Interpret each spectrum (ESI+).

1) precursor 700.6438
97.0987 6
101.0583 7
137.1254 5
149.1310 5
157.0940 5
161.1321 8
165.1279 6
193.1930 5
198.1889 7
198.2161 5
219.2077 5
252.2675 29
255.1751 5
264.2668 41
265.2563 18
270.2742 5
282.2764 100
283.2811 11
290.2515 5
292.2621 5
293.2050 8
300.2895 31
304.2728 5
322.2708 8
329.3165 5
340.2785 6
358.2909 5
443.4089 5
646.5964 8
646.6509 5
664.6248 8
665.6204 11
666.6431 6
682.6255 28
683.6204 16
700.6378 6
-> Composition C42H86NO6+; not identified further. It comes off at 693 s.

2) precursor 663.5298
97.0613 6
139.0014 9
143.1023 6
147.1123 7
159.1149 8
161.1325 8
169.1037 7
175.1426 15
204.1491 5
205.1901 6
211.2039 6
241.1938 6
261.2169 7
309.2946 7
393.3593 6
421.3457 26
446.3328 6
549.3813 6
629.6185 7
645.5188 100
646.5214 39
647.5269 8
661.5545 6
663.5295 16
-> Reads as inorganic or metal-containing ion. It comes off at 708 s.

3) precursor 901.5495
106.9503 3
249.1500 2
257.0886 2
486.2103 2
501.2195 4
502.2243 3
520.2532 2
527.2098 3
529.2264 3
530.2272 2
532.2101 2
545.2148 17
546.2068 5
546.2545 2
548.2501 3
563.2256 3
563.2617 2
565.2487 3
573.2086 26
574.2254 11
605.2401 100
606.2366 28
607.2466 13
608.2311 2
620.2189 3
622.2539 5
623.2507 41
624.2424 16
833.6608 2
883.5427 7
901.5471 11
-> Likely formula C55H72N4O7 ([M+H]+, ion C55H73N4O7+). Likely class: Tetrapyrroles and derivatives. It comes off at 709 s.
Peak formulas, by exact mass: 545.2148: C30H31N3O7+•; 605.2401: C35H33N4O6+; 606.2366: C36H34N2O7+•; 622.2539: C36H36N3O7+; 623.2507: C35H35N4O7+; 901.5471: C55H73N4O7+ (precursor)
Structure candidates for C55H72N4O7 [M+H]+, most likely first: 0.52 C=Cc1c(C)c2cc3nc(c4c5[nH]c(cc6nc(cc1[nH]2)C(C=O)=C6CC)c(C)c5C(=O)C4(O)C(=O)OC)C(CCC(=O)OCC=C(C)CCCC(C)CCCC(C)CCCC(C)C)C3C; 0.48 none of these

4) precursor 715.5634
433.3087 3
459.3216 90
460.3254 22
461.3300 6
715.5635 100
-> Ion formula probably C46H76NaO4+. Another ion of the same compound would help confirm this. It comes off at 719 s.
Peak formulas, by exact mass: 459.3216: C30H44NaO2+; 715.5635: C46H76NaO4+ (precursor)

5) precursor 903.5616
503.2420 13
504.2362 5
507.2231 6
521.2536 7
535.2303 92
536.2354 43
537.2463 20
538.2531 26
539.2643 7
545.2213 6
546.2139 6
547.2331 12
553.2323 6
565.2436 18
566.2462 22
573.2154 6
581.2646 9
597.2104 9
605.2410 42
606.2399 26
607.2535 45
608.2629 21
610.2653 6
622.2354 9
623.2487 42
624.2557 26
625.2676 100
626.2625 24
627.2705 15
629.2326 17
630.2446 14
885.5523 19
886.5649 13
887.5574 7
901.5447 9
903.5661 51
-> Ion formula probably C55H75N4O7+. It comes off at 728 s.
Peak formulas, by exact mass: 507.2231: C27H31N4O6+; 535.2303: C29H33N3O7+•; 537.2463: C29H35N3O7+•; 538.2531: C29H36N3O7+; 539.2643: C32H35N4O4+; 547.2331: C33H31N4O4+; 553.2323: C33H33N2O6+; 565.2436: C33H33N4O5+; 581.2646: C35H37N2O6+; 605.2410: C35H33N4O6+; 607.2535: C35H35N4O6+; 608.2629: C37H38NO7+; 623.2487: C35H35N4O7+; 624.2557: C35H36N4O7+•; 625.2676: C35H37N4O7+; 885.5523: C55H73N4O6+ (H2O lost); 903.5661: C55H75N4O7+ (precursor)
Structure candidates for C55H74N4O7 [M+H]+, most likely first: 0.07 C=Cc1c(C)c2cc3nc(c4c5nc(cc6[nH]c(cc1[nH]2)c(C)c6CC)C(C)=C5C(=O)OC4(O)C(=O)OC)C(CCC(=O)OCC=C(C)CCCC(C)CCCC(C)CCCC(C)C)C3C; 0.05 CCC1=C(C)C2=NC1=CC1=C(C)C3=C(O)C(O)(C(=O)OC)C(=C4NC(=CC5=NC(=C2)C(C(C)=O)=C5C)C(C)C4CCC(=O)OCC=C(C)CCCC(C)CCCC(C)CCCC(C)C)C3=N1; 0.88 none of these

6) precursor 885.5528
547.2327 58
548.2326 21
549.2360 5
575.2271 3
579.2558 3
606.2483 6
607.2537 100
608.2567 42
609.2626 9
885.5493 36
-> Likely formula C55H72N4O6 ([M+H]+, ion C55H73N4O6+). Likely class: Tetrapyrroles and derivatives. It comes off at 729 s.
Peak formulas, by exact mass: 547.2327: C33H31N4O4+; 548.2326: C34H32N2O5+•; 607.2537: C35H35N4O6+; 885.5493: C55H73N4O6+ (precursor)
Structure candidates for C55H72N4O6 [M+H]+, most likely first: 0.30 C=CC1=C(C)C2=NC1=CC1=NC(=C(CC)C1=CO)C=c1[nH]c3c(c1C)C(=O)C(C(=O)OC)C=3C1=NC(=C2)C(C)C1CCC(=O)OCC=C(C)CCCC(C)CCCC(C)CCCC(C)C; 0.07 C=CC1=C(C)C2=NC1=CC1=NC(=CC3=NC4=C(C5=NC(=C2)C(C)C5CCC(=O)OCC=C(C)CCCC(C)CCCC(C)CCCC(C)C)C(O)(C(=O)OC)C(=O)C4=C3C)C(CC)=C1C; 0.04 C=CC1=C2C=C3N=C(C=c4[nH]c5c(c4C)C(=O)C(C(=O)OC)C=5C4=NC(=CC(=N2)C1=CO)C(C)C4CCC(=O)OCC=C(C)CCCC(C)CCCC(C)CCCC(C)C)C(CC)=C3C; 0.59 none of these

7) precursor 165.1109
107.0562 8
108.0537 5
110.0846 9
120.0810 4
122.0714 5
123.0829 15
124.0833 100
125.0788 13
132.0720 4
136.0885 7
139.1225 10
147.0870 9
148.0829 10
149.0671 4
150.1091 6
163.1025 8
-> Ion formula probably C6H14N4Na+. A better scan would help confirm this. It comes off at 733 s.

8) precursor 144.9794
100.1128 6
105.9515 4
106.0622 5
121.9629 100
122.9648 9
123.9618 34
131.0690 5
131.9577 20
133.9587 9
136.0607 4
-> Reads as inorganic or metal-containing ion. It comes off at 734 s.

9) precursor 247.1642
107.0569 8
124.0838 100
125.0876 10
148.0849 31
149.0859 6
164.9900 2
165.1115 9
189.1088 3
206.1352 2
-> Ion formula probably C11H23N2O4+. A better scan would help confirm this. It comes off at 734 s.

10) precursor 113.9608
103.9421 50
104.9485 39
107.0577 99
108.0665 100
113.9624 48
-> Reads as inorganic or metal-containing ion. A better scan would help confirm this. It comes off at 748 s.

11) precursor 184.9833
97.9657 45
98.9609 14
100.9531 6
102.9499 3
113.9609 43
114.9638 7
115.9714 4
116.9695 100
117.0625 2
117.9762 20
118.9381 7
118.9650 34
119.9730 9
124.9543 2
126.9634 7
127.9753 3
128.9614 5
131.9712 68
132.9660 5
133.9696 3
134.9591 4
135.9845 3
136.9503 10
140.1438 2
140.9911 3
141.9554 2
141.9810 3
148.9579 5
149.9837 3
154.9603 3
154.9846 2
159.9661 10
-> Reads as inorganic or metal-containing ion. It comes off at 748 s.

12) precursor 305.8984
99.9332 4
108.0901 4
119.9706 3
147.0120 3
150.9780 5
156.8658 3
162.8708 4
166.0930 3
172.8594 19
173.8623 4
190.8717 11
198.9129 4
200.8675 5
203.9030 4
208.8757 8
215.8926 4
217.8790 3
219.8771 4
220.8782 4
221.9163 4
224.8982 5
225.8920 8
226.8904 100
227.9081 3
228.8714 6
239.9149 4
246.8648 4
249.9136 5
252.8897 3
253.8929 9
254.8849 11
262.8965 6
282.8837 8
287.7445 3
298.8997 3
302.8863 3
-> Reads as inorganic or metal-containing ion. It comes off at 750 s.

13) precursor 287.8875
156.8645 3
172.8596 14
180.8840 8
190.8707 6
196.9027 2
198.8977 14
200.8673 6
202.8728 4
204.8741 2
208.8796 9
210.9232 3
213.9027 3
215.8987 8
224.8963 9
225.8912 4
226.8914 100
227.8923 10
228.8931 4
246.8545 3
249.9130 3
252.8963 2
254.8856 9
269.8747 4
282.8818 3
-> Reads as inorganic or metal-containing ion. It comes off at 752 s.

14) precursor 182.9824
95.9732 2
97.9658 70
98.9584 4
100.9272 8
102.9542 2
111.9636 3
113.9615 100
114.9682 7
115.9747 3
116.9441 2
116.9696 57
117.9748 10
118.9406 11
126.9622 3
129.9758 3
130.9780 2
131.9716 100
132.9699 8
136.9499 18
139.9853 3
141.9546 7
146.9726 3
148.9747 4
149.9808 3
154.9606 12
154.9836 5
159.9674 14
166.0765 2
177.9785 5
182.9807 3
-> Reads as inorganic or metal-containing ion. It comes off at 752 s.

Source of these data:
Source: Atta texana
Instrument: maXis
Study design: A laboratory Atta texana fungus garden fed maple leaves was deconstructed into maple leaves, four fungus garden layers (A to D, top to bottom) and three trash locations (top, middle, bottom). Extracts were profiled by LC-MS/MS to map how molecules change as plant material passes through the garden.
Extract: dichloromethane-methanol (2:1)
Material: fungus garden
Setting: fungus garden layer D
Method: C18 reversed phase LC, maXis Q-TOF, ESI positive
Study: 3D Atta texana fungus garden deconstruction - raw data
Keywords: Atta texana, Fungus-growing Atta texana
